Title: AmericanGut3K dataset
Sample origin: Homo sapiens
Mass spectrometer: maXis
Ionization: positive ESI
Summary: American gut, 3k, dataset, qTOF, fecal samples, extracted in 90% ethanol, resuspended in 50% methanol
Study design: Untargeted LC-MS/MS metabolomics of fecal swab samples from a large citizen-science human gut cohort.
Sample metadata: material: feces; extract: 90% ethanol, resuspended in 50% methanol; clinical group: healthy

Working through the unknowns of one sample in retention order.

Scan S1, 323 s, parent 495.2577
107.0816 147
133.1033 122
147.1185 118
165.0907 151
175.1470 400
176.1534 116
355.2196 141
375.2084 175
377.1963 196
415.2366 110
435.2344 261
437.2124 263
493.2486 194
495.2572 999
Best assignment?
Best ion formula, uncertain: C24H40NaO9+. This scan alone may not settle the call.

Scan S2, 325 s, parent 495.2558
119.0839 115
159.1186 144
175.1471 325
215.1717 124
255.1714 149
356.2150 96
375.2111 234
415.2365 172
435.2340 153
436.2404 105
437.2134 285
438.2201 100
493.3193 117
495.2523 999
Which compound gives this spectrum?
Best ion formula, uncertain: C24H40NaO9+. This scan alone may not settle the call.
Annotated peaks: 495.2523: precursor; 438.2201: C21H35NaO8+•; 436.2404: C22H37NaO7+•; 435.2340: C22H36NaO7+ (loss of C2H4O2); 375.2111: C20H32NaO5+; 255.1714: C16H24NaO+; 175.1471: C13H19+

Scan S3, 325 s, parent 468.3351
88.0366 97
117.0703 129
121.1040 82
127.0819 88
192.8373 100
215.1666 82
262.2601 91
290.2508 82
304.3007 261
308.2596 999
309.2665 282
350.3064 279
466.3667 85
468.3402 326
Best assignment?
Low-mass fragments fit 117.0703 C9H9+.

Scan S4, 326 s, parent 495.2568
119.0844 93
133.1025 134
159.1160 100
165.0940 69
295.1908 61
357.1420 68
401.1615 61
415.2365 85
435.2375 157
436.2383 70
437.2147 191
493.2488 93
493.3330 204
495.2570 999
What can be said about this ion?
Best ion formula, uncertain: C24H40NaO9+. This scan alone may not settle the call.

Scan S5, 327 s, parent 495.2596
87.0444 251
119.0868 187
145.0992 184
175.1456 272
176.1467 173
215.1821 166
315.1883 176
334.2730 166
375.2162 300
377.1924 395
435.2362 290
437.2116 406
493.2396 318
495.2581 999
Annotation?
Best ion formula, uncertain: C24H40NaO9+. This scan alone may not settle the call.

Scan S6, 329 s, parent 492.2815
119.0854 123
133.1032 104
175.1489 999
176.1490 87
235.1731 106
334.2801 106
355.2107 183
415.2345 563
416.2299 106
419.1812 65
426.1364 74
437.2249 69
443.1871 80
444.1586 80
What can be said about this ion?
Ion formula C23H42NO10+; adduct and structure open. This scan alone may not settle the call.

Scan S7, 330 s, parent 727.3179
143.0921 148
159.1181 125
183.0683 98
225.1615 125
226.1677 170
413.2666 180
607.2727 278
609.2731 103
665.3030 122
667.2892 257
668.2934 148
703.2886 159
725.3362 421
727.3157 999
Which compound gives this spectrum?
Low-mass fragments fit 143.0921 C5H11N4O+.

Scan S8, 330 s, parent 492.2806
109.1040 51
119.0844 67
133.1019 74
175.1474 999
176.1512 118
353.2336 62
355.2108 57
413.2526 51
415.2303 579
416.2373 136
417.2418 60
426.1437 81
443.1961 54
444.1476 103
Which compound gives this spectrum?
C23H42NO10+; most likely C23H38O10 as [M+NH4]+. No structure assigned. Likely class: Carboxylic acids and derivatives.
Ranked candidates for C23H38O10 [M+NH4]+: 9% (4,6,7,9-tetraacetyloxy-5-propyldecan-2-yl) acetate, CCCC(C(CC(C)OC(C)=O)OC(C)=O)C(OC(C)=O)C(CC(C)OC(C)=O)OC(C)=O; 5% CCCC(CC(CC(CC(CC(C)OC(C)=O)OC(C)=O)OC(C)=O)OC(C)=O)OC(C)=O (in silico); 86% not listed
Annotated peaks: 416.2373: C21H36O8+•; 415.2303: C21H35O8+ (loss of C2H7NO2); 413.2526: C22H37O7+ (loss of CH5NO3); 355.2108: C19H31O6+; 353.2336: C20H33O5+; 175.1474: C13H19+; 133.1019: C10H13+; 119.0844: C9H11+

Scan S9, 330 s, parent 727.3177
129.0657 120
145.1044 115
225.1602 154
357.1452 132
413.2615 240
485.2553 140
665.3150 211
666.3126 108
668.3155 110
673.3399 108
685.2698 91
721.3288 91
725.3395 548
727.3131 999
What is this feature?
Best ion formula, uncertain: C33H52NaO16+. This ion alone may not settle the call.

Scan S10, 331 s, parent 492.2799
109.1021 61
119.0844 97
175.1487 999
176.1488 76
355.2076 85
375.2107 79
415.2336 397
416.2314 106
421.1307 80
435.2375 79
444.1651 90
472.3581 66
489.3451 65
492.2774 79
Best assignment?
C23H42NO10+; most likely C23H38O10 as [M+NH4]+. No structure assigned. This scan alone may not settle the call.
Annotated peaks: 492.2774: precursor; 415.2336: C21H35O8+ (loss of C2H7NO2); 175.1487: C13H19+; 119.0844: C9H11+

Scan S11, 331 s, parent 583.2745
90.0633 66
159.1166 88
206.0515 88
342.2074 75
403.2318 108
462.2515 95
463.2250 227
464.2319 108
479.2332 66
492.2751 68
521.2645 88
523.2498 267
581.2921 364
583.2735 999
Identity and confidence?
Best ion formula, uncertain: C27H44NaO12+. This scan alone may not settle the call.

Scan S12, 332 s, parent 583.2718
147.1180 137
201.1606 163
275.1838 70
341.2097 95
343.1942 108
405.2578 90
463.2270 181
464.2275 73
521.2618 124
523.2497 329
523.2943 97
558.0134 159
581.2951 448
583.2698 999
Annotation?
Best ion formula, uncertain: C27H44NaO12+. This scan alone may not settle the call.

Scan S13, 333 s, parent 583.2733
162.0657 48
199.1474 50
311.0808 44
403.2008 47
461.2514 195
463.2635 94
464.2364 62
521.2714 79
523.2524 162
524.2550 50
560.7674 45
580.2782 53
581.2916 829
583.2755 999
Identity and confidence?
Best ion formula, uncertain: C27H44NaO12+. This scan alone may not settle the call.

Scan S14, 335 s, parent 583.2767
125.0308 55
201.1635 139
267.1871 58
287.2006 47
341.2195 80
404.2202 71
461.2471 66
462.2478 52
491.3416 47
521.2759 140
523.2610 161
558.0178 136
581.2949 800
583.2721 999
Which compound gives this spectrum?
Best ion formula, uncertain: C29H43O12+. This scan alone may not settle the call.

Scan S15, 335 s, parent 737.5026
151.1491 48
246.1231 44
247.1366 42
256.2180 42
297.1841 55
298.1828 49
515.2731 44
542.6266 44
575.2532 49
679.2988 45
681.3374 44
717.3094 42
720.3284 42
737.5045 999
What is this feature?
Ion formula C36H74NaO13+; adduct and structure open. This ion alone may not settle the call.

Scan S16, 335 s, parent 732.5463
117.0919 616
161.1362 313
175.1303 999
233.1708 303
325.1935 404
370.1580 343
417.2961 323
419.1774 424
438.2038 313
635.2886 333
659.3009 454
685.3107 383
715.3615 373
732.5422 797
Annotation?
Best ion formula, uncertain: C36H78NO13+. This scan alone may not settle the call. Much of the strong signal is not assigned to this ion.

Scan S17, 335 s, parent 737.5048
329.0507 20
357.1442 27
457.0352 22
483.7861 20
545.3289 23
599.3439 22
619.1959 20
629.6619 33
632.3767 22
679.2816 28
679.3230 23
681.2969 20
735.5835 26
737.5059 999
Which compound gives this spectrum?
Best ion formula, uncertain: C36H74NaO13+. This ion alone may not settle the call.

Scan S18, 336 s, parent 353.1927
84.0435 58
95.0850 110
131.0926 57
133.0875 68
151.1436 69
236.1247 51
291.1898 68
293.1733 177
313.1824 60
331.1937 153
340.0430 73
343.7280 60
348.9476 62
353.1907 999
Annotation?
Best ion formula, uncertain: C17H30NaO6+.

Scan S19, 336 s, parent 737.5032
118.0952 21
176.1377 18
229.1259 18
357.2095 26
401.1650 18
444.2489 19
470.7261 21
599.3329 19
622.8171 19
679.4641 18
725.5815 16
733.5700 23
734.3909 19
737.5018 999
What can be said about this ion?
Ion formula C36H74NaO13+; adduct and structure open. This ion alone may not settle the call.

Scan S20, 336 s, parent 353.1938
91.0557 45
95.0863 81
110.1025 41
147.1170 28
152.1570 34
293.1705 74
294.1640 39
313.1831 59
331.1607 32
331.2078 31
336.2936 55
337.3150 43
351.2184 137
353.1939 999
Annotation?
Best ion formula, uncertain: C17H30NaO6+.

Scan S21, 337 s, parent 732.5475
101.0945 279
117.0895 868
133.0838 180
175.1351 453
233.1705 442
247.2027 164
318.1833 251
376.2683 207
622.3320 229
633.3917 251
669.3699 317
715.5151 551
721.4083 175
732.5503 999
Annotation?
Best ion formula, uncertain: C36H78NO13+. This scan alone may not settle the call. Much of the strong signal is not assigned to this ion.

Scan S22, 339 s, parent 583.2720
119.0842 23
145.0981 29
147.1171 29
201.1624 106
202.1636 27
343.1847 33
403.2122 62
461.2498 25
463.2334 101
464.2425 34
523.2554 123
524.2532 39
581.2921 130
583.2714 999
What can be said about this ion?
C27H44NaO12+; most likely C27H44O12 as [M+Na]+. No structure assigned.
Annotated peaks: 583.2714: precursor; 523.2554: C27H39O10+ (loss of H5NaO2); 464.2425: C25H36O8+•; 463.2334: C25H35O8+; 201.1624: C15H21+; 147.1171: C11H15+

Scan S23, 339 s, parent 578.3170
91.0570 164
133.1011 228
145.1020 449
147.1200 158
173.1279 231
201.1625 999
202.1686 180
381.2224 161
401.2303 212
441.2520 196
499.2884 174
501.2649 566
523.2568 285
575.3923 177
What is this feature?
Best ion formula, uncertain: C27H48NO12+. This scan alone may not settle the call.

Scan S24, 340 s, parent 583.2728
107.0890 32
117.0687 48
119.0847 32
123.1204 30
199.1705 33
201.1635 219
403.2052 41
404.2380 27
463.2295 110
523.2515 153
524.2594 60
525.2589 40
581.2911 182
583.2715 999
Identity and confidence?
C27H44NaO12+; most likely C27H44O12 as [M+Na]+. No structure assigned.
Annotated peaks: 583.2715: precursor; 201.1635: C15H21+; 119.0847: C9H11+; 117.0687: C9H9+

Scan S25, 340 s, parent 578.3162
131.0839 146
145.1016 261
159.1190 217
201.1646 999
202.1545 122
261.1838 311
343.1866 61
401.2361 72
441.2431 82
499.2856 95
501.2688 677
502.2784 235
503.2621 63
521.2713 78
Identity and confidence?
Best ion formula, uncertain: C27H48NO12+.
Annotated peaks: 502.2784: C25H42O10+•; 501.2688: C25H41O10+ (loss of C2H7NO2); 401.2361: C17H37O10+; 261.1838: C17H25O2+; 201.1646: C15H21+; 145.1016: C11H13+

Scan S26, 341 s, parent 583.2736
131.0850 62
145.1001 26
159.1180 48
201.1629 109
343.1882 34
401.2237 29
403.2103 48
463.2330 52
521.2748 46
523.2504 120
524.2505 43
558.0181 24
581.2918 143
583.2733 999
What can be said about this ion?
Best ion formula, uncertain: C27H44NaO12+. This scan alone may not settle the call.

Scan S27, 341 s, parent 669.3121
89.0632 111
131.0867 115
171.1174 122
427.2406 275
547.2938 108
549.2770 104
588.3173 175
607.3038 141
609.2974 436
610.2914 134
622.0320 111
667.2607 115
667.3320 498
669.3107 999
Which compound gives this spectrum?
Best ion formula, uncertain: C31H50NaO14+. This scan alone may not settle the call.

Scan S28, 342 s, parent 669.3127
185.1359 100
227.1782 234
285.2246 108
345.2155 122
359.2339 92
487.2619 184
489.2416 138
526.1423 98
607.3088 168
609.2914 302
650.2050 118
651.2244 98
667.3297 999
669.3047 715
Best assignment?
Best ion formula, uncertain: C31H50NaO14+. This scan alone may not settle the call.

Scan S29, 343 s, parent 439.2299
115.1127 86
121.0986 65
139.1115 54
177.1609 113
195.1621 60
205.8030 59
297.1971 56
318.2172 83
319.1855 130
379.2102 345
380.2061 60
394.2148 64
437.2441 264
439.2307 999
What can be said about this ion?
Best ion formula, uncertain: C21H36NaO8+. This scan alone may not settle the call.
